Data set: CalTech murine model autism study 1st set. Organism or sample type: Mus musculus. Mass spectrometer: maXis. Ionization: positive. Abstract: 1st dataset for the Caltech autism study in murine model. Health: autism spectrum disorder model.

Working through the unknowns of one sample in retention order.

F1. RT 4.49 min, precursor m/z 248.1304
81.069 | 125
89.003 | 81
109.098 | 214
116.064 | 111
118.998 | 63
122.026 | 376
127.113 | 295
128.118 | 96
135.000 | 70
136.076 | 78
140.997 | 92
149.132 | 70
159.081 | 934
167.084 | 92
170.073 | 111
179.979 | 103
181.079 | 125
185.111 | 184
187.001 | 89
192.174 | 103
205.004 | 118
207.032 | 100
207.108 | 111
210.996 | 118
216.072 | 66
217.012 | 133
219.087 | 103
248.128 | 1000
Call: The ion is C11H22NO3S+. A better scan would help confirm this. Much of the strong signal is not assigned to this ion.

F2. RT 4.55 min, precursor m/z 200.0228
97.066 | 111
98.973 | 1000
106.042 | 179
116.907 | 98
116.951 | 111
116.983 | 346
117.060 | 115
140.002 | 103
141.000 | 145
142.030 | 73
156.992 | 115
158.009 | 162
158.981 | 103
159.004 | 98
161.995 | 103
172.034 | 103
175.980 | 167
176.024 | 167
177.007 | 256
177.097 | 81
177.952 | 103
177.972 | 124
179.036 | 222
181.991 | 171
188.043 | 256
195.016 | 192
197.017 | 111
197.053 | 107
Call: Reads as calcium adduct ion (CaC6H10NO4+). A better scan would help confirm this.

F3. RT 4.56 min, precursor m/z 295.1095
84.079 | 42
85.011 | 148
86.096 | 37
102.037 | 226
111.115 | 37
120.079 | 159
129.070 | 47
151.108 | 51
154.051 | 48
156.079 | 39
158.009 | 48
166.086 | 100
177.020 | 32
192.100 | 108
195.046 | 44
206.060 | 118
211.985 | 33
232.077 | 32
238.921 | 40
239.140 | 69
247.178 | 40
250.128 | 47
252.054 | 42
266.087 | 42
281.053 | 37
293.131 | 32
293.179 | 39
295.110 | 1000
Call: Ion C14H19N2O3S+, likely [M+H]+ of C14H18N2O3S; structure open. A better scan would help confirm this.
Peak formulas, by exact mass: 295.110 C14H19N2O3S+ precursor; 232.077 C13H14NOS+ (loss of CH5NO2); 195.046 C10H11O2S+ (loss of C4H8N2O); 192.100 C11H14NO2+ (loss of C3H5NOS); 166.086 C9H12NO2+ (loss of C5H7NOS); 156.079 C11H10N+ (loss of C3H9NO3S); 129.070 C10H9+ (loss of C4H10N2O3S); 120.079 C8H10N+ (loss of C6H9NO3S); 111.115 C8H15+ (loss of C6H4N2O3S); 102.037 C4H8NS+ (loss of C10H11NO3); 86.096 C5H12N+; 85.011 C4H5S+

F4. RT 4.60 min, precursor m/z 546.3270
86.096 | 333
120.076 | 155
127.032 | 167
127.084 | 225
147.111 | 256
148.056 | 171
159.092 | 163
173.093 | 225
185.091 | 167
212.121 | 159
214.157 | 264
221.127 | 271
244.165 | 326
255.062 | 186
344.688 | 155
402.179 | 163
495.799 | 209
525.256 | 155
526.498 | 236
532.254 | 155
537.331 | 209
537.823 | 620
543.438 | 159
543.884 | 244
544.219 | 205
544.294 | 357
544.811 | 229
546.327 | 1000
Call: By mass alone: 147.111 C6H15N2O2+, 86.096 C5H12N+. Commonly read as 86.096 (leucine or isoleucine immonium), though other structures fit.

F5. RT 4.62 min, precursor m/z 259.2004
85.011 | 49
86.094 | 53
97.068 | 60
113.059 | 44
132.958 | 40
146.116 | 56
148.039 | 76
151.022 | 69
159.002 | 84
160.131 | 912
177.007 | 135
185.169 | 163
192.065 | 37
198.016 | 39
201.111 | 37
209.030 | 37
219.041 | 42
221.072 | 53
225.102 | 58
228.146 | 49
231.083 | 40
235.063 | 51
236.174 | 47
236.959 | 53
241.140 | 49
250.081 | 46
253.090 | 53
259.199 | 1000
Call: Ion C13H27N2O3+, likely [M+H]+ of C13H26N2O3; structure open. A better scan would help confirm this.
Peak formulas, by exact mass: 259.199 C13H27N2O3+ precursor; 160.131 C8H18NO2+ (loss of C5H9NO); 146.116 C7H16NO2+ (loss of C6H11NO); 113.059 C6H9O2+ (loss of C7H18N2O)

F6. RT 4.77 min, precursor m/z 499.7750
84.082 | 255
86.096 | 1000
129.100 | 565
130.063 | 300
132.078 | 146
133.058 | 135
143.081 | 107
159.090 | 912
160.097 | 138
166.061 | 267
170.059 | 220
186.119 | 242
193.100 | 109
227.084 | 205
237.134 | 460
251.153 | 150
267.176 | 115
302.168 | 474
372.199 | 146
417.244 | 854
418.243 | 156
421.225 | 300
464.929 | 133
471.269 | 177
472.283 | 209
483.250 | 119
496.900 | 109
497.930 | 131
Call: By mass alone: 159.090 C10H11N2+, 86.096 C5H12N+. Commonly read as 159.090 (tryptophan immonium), 86.096 (leucine or isoleucine immonium), though other structures fit.

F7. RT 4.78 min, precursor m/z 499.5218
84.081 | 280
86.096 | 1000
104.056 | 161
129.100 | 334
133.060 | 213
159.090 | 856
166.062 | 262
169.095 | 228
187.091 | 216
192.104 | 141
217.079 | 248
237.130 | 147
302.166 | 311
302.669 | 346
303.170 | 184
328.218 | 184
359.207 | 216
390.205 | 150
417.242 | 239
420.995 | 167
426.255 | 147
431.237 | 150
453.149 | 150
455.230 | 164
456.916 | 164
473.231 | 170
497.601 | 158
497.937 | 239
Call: By mass alone: 86.096 C5H12N+, 84.081 C5H10N+. Commonly read as 86.096 (leucine or isoleucine immonium), 84.081 (lysine or pipecolate immonium), though other structures fit.

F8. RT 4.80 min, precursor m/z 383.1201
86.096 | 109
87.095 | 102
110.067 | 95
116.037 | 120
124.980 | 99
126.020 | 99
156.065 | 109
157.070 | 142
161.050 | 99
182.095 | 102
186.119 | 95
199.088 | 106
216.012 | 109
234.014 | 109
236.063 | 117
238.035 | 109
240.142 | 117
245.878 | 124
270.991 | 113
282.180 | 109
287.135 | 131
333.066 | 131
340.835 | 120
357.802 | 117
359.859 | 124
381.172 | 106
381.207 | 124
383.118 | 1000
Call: Best ion formula, uncertain: C18H20N2NaO6+. Another ion of the same compound would help confirm this.

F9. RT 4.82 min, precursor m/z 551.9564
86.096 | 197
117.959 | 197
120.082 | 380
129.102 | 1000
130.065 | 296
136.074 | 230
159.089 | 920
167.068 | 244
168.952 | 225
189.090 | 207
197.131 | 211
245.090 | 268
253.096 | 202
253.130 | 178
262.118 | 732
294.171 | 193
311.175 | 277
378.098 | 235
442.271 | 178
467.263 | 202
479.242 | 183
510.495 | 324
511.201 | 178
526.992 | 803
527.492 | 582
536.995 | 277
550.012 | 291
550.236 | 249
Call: By mass alone: 130.065 C9H8N+, 86.096 C5H12N+. Commonly read as 130.065 (indole methylene), 86.096 (leucine or isoleucine immonium), though other structures fit.

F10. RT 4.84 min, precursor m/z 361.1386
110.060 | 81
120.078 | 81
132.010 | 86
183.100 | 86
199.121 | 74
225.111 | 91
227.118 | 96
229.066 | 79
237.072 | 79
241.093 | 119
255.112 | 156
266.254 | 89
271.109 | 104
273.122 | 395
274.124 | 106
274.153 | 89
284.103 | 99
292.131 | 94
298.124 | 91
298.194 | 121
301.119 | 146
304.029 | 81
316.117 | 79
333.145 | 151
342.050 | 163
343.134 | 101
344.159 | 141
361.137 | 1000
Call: Best ion formula, uncertain: C18H21N2O6+. A better scan would help confirm this.

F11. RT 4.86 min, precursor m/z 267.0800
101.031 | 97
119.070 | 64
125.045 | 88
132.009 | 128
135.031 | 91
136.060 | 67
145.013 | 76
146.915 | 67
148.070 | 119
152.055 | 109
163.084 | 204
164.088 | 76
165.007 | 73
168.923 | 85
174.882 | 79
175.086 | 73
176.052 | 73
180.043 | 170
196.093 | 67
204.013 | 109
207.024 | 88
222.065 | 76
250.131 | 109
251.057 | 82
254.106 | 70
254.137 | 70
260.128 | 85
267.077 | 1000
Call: Best ion formula, uncertain: C12H15N2O3S+. A better scan would help confirm this.

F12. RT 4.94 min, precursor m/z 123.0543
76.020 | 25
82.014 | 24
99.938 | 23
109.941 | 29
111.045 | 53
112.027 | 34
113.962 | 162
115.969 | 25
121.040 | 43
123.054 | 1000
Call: Best ion formula, uncertain: C6H7N2O+. A better scan would help confirm this.

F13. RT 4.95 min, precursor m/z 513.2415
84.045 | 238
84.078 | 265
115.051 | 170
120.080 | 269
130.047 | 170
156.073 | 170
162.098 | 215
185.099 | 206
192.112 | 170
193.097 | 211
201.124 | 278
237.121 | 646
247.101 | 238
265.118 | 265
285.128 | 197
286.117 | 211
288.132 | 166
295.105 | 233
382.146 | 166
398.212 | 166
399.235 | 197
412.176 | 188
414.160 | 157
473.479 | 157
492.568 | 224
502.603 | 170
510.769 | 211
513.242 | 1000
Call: By mass alone: 84.045 C4H6NO+. Commonly read as 84.045 (glutamate or glutamine fragment), though other structures fit.

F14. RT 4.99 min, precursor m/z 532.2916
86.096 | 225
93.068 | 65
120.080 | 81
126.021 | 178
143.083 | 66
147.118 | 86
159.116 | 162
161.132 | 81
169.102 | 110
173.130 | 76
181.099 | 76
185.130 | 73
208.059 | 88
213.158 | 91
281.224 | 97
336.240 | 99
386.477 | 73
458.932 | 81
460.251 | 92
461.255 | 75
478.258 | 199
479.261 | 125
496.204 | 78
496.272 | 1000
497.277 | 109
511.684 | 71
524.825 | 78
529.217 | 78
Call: Best ion formula, uncertain: C26H46NO8S+. A better scan would help confirm this.
Peak formulas, by exact mass: 496.272 C26H42NO6S+ (loss of 2 H2O); 479.261 C23H43O8S+ (loss of C3H3N); 478.258 C26H40NO5S+ (loss of 3 H2O); 461.255 C23H41O7S+ (loss of C3H5NO); 460.251 C26H38NO4S+ (loss of H8O4); 281.224 C21H29+; 208.059 C10H10NO4+; 185.130 C14H17+; 181.099 C14H13+; 161.132 C12H17+; 159.116 C12H15+; 126.021 C2H8NO3S+; 120.080 C8H10N+; 86.096 C5H12N+
Chance of each structure for C26H45NO8S [M+H]+: 0.16 CCC12CCC(O)CC1C(O)C(O)C1C3CCC(C(C)CCC(=O)NCCS(=O)(=O)O)C3C(O)CC12; 0.09 CC(CC(O)C(=O)NCCS(=O)(=O)O)C1CC(O)C2C3C(O)CC4CC(O)CCC4(C)C3CCC12C; 0.07 CC(CCC(=O)NCCS(=O)(=O)O)C1CCC2C3C(O)CC4C(O)C(O)CCC4(C)C3CC(O)C12C; 0.04 CC(CC(O)C(=O)NCCS(=O)(=O)O)C1CCC2C3C(O)CC4CC(O)CCC4(C)C3CC(O)C12C; 0.64 not listed

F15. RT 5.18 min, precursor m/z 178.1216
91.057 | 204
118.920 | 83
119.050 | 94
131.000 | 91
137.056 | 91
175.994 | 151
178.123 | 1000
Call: Best ion formula, uncertain: C11H16NO+.

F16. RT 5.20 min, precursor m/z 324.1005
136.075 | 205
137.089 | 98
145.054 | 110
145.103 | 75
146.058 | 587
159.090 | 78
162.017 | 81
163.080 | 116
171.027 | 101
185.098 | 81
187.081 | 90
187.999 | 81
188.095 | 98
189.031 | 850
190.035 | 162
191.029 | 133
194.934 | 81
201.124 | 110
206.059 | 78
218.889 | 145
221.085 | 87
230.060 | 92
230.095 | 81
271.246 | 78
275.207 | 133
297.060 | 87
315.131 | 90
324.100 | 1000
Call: By mass alone: 159.090 C10H11N2+. Ranked ion formulas (unconfirmed): C14H18N3O4S+ (62% of fragment height).

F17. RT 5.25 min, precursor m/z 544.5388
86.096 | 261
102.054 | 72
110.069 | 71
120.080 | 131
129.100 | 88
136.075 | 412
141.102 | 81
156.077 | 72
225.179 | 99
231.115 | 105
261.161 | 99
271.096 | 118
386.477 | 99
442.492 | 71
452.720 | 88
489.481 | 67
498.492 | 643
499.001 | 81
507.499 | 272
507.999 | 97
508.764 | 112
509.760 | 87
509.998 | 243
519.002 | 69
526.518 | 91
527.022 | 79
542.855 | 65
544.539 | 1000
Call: By mass alone: 120.080 C8H10N+, 102.054 C4H8NO2+, 86.096 C5H12N+. Commonly read as 120.080 (phenylalanine immonium), 86.096 (leucine or isoleucine immonium), though other structures fit.

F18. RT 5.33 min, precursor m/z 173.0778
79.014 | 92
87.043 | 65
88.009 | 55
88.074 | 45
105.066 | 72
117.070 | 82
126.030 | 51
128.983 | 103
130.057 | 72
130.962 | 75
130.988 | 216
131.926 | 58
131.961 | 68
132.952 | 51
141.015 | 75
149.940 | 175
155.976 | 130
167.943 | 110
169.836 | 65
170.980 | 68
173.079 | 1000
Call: Unassigned.

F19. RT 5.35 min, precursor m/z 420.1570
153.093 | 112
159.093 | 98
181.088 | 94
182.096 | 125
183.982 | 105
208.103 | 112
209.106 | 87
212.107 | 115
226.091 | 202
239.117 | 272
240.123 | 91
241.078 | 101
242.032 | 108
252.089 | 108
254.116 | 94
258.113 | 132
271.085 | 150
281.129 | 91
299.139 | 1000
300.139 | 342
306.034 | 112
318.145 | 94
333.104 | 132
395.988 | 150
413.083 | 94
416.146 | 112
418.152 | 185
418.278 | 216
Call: Best ion formula, uncertain: C20H26N3O5S+. A better scan would help confirm this.
Peak formulas, by exact mass: 271.085 C18H11N2O+ (loss of C2H15NO4S); 252.089 C9H18NO5S+ (loss of C11H8N2); 241.078 C14H13N2S+ (loss of C6H13NO5); 239.117 C15H15N2O+ (loss of C5H11NO4S); 212.107 C14H14NO+; 209.106 C14H13N2+; 181.088 C7H17O3S+
